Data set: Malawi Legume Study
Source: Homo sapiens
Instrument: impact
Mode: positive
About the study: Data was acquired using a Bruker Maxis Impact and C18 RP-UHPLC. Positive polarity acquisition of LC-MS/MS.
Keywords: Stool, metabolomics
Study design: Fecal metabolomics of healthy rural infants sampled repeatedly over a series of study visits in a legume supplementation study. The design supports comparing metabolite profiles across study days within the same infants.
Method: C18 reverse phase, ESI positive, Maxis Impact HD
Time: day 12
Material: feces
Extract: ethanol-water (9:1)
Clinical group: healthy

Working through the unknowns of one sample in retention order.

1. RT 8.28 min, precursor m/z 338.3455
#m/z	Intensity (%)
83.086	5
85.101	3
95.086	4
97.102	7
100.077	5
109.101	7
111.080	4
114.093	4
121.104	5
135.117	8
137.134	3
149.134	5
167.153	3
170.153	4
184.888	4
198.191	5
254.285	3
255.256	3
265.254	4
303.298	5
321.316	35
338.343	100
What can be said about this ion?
Small ions: 135.117 C10H15+, 111.080 C7H11O+, 109.101 C8H13+, 85.101 C6H13+, 83.086 C6H11+.

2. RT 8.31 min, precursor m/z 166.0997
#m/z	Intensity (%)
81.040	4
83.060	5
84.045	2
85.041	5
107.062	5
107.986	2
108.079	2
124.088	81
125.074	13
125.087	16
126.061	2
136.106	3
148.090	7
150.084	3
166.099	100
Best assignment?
Precursor loses C2H2O to 124.088.

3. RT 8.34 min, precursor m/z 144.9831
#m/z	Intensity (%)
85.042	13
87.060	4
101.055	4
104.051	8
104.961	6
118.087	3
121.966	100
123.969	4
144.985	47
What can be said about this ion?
Best ion formula, uncertain: C5H2N2NaS+. Much of the strong signal is not assigned to this ion.

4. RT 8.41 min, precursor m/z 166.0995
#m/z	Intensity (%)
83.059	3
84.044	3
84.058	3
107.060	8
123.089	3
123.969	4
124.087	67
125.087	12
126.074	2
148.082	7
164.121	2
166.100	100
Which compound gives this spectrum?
No confident match or formula.

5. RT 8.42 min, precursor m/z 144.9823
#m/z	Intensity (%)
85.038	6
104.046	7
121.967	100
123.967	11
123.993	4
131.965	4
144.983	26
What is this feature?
Likely inorganic or metal-containing ion.

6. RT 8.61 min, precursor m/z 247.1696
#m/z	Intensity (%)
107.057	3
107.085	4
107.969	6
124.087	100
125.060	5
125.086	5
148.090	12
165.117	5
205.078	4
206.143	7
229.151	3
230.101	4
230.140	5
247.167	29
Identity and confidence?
Best ion formula, uncertain: C16H23O2+. This scan alone may not settle the call. Much of the strong signal is not assigned to this ion.

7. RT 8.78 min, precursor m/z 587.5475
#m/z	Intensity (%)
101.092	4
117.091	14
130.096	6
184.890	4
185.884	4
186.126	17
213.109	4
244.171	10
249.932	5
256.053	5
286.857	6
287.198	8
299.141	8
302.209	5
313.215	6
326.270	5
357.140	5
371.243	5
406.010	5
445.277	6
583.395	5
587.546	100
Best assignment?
Best ion formula, uncertain: C36H72N2NaO2+. This ion alone may not settle the call.

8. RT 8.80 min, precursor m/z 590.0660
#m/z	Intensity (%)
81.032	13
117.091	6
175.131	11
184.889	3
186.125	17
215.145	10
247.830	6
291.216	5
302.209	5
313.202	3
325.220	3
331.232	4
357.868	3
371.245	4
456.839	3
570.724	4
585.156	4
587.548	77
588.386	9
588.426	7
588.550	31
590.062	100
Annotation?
Likely inorganic or metal-containing ion.

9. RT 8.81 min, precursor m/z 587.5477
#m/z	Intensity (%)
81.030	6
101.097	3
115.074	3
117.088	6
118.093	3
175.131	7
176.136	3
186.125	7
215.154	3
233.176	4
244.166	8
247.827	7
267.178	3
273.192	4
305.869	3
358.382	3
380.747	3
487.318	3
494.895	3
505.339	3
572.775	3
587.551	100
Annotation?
Best ion formula, uncertain: C36H72N2NaO2+. This ion alone may not settle the call.

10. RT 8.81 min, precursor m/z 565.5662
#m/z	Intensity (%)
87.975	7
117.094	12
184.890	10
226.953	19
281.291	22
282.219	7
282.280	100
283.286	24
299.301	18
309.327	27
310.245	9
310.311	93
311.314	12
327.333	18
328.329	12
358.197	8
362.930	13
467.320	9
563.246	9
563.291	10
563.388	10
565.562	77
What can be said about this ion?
Ranked ion formulas (unconfirmed): C36H73N2O2+ (score 0.21, explains 35%).

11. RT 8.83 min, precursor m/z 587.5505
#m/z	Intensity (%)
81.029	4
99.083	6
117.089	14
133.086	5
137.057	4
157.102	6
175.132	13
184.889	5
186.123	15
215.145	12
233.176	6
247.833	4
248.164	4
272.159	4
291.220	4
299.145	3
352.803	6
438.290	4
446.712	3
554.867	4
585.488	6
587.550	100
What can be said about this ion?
Best ion formula, uncertain: C36H72N2NaO2+. This ion alone may not settle the call.

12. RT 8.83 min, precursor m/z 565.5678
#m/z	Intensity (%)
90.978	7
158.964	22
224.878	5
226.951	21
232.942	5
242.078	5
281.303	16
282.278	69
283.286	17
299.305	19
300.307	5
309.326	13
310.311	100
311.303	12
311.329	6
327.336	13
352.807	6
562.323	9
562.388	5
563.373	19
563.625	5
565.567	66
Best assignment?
Best ion formula, uncertain: C36H73N2O2+.
Candidates for C36H72N2O2 [M+H]+, with the chance of each: 27% N-[2-(hexadecanoylamino)ethyl]octadecanamide, CCCCCCCCCCCCCCCCCC(=O)NCCNC(=O)CCCCCCCCCCCCCCC | 7% N-[4-(hexadecanoylamino)butyl]hexadecanamide, CCCCCCCCCCCCCCCC(=O)NCCCCNC(=O)CCCCCCCCCCCCCCC | 66% something else
Peak formulas, by exact mass: 282.278 C18H36NO+ | 299.305 C18H39N2O+ | 309.326 C20H41N2+ | 310.311 C20H40NO+ | 311.329 C21H43O+ | 327.336 C20H43N2O+ | 565.567 precursor

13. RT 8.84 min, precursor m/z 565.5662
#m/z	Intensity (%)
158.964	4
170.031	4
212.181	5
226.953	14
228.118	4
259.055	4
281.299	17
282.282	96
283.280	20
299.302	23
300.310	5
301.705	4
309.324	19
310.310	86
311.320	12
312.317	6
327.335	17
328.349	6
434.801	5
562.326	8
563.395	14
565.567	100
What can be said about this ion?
Best ion formula, uncertain: C36H73N2O2+.

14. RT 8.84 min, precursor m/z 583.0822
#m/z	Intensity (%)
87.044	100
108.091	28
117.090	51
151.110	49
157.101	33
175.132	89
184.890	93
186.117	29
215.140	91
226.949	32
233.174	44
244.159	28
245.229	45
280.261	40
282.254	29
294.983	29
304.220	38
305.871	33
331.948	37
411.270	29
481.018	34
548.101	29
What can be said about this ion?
Small ions: 157.101 C12H13+, 87.044 C4H7O2+.

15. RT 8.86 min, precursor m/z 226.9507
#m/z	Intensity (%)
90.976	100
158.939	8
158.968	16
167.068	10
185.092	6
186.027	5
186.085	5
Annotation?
Likely inorganic or metal-containing ion.

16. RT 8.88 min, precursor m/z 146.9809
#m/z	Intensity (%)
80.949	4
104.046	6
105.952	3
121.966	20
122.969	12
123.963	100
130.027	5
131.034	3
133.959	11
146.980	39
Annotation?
Likely inorganic or metal-containing ion.

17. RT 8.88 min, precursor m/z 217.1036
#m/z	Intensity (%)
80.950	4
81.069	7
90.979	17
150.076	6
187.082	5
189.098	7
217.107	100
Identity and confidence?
Likely inorganic or metal-containing ion. This scan alone may not settle the call.

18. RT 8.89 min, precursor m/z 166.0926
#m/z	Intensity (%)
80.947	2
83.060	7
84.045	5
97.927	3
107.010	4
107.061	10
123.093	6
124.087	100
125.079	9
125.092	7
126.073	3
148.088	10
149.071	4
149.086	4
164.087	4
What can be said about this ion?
Unassigned.

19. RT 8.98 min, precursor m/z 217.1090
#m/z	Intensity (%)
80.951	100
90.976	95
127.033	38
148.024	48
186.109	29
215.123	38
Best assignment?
Likely inorganic or metal-containing ion. This scan alone may not settle the call.

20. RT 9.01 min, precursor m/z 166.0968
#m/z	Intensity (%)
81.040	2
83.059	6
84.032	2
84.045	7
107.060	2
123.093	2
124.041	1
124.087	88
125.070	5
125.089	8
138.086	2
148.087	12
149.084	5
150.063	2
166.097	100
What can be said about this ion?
Likely formula C8H11N3O ([M+H]+, ion C8H12N3O+). This scan alone may not settle the call.
Peak formulas, by exact mass: 84.045 C4H6NO+ | 124.087 C6H10N3+ | 125.070 C6H9N2O+ | 148.087 C8H10N3+ | 166.097 precursor

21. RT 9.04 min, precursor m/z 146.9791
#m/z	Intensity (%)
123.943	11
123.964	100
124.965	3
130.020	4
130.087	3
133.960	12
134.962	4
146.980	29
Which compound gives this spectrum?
Likely inorganic or metal-containing ion. This scan alone may not settle the call.

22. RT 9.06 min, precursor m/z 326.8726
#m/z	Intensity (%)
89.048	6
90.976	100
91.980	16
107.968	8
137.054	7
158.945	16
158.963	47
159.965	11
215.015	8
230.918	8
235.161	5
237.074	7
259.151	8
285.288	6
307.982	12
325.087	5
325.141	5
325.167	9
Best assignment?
Likely inorganic or metal-containing ion. This scan alone may not settle the call.
